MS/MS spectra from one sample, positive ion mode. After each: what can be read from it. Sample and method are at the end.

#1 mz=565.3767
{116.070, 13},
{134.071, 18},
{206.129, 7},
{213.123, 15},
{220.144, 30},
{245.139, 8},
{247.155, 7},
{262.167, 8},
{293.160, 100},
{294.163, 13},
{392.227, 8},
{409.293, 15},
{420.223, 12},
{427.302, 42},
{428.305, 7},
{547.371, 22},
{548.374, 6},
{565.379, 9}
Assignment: Losses from the precursor: H2O to 547.371. Low-mass fragments fit 116.070 C5H10NO2+. Retention time: 293 s.

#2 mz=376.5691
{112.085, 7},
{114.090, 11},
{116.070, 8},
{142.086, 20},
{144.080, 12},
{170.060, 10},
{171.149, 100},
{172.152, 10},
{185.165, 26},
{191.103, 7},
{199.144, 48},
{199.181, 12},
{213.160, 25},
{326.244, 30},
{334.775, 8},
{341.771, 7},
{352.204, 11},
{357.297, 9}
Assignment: Low-mass fragments fit 116.070 C5H10NO2+. Retention time: 327 s.

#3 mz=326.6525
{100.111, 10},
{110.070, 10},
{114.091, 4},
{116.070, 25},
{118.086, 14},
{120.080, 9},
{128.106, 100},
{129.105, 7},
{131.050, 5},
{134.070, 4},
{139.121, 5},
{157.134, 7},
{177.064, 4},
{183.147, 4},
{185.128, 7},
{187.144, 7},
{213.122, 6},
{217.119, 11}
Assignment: Low-mass fragments fit 118.086 C5H12NO2+, 116.070 C5H10NO2+, 100.111 C6H14N+. Retention time: 256 s.

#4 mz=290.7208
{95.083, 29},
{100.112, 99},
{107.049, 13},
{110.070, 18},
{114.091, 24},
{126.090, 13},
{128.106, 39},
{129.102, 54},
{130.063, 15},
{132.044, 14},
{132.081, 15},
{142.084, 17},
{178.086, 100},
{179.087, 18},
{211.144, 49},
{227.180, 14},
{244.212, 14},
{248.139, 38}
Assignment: Unknown. Retention time: 331 s.

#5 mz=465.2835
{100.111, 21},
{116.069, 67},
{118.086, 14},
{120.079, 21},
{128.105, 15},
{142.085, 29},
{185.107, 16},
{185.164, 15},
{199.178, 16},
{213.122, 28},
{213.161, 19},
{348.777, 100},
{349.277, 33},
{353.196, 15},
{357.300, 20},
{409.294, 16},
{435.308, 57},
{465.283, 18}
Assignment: Low-mass fragments fit 118.086 C5H12NO2+, 116.069 C5H10NO2+, 100.111 C6H14N+. Retention time: 329 s.

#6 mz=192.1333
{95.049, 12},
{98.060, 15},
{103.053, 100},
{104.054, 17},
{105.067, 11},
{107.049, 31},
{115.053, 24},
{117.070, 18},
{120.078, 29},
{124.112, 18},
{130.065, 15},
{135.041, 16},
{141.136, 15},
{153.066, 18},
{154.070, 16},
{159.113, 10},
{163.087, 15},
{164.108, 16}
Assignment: Low-mass fragments fit 141.136 C8H17N2+, 124.112 C8H14N+. Retention time: 267 s.

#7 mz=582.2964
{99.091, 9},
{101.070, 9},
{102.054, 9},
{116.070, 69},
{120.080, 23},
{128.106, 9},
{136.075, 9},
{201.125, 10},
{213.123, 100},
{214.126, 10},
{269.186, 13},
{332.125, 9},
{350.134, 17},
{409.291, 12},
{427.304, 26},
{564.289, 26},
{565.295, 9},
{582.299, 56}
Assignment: Candidate ion formulas, none certain: C32H44N3O5S+ (100% of fragment height); C26H45N3NaO10+ (96% of fragment height). Losses from the precursor: H2O to 564.289. Low-mass fragments fit 116.070 C5H10NO2+, 102.054 C4H8NO2+, 101.070 C4H9N2O+, 99.091 C5H11N2+. Retention time: 298 s.

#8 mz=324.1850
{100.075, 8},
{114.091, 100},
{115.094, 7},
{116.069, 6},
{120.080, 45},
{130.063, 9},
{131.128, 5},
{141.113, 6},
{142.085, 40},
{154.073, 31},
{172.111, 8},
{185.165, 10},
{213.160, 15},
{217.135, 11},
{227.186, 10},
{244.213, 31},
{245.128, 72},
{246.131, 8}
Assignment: Low-mass fragments fit 131.128 C5H15N4+, 116.069 C5H10NO2+. Retention time: 278 s.

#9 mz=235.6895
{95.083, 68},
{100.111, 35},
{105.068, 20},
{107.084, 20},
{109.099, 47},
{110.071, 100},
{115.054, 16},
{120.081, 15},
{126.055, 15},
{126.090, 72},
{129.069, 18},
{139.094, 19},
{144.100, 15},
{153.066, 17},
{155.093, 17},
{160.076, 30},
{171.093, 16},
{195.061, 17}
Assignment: Unknown. Retention time: 313 s.

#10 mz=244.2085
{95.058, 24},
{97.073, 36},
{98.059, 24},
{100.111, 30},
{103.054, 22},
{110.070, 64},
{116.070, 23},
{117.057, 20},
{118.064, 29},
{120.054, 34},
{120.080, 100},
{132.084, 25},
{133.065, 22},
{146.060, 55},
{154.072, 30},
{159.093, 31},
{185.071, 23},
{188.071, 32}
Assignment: Low-mass fragments fit 100.111 C6H14N+. Retention time: 270 s.

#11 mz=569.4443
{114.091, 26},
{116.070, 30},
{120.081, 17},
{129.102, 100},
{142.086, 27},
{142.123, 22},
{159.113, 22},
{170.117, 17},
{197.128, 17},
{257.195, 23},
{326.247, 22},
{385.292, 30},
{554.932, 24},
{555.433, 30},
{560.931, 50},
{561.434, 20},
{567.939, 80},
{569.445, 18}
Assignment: Low-mass fragments fit 116.070 C5H10NO2+. Retention time: 382 s.

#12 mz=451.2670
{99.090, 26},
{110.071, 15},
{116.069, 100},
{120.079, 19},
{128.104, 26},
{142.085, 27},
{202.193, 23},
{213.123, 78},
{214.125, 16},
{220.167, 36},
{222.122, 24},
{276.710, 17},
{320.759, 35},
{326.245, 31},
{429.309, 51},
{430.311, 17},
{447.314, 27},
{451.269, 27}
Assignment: Low-mass fragments fit 116.069 C5H10NO2+, 99.090 C5H11N2+. Retention time: 304 s.

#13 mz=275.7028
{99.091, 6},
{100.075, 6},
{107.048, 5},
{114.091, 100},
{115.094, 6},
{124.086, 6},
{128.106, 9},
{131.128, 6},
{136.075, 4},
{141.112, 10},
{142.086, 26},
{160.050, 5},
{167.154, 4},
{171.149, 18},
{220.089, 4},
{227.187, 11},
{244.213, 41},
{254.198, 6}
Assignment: Not annotated. Retention time: 266 s.

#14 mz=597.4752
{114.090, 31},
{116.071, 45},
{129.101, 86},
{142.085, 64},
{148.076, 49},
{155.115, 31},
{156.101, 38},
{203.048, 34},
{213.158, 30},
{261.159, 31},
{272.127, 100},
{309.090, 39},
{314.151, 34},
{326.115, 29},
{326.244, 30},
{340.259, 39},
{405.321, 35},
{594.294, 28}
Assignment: Low-mass fragments fit 116.071 C5H10NO2+. Retention time: 373 s.

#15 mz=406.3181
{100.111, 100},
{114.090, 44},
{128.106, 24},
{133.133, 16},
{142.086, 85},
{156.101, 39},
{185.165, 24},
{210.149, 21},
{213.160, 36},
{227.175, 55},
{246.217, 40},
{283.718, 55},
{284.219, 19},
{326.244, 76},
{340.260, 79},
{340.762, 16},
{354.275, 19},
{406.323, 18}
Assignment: Low-mass fragments fit 133.133 C6H17N2O+, 100.111 C6H14N+. Retention time: 363 s.

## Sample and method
Organism or sample type: Photorhabdus or Xenorhabdus
Mass spectrometer: impact
Study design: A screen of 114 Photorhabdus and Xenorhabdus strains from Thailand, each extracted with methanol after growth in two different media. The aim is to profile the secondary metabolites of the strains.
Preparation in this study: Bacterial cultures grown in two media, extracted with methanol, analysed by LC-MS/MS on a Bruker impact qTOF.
Method: Bruker impact qTOF LC-MS/MS
Extract: methanol
Material: bacterial culture extract
Project: PhotoXeno Thai screen
Repository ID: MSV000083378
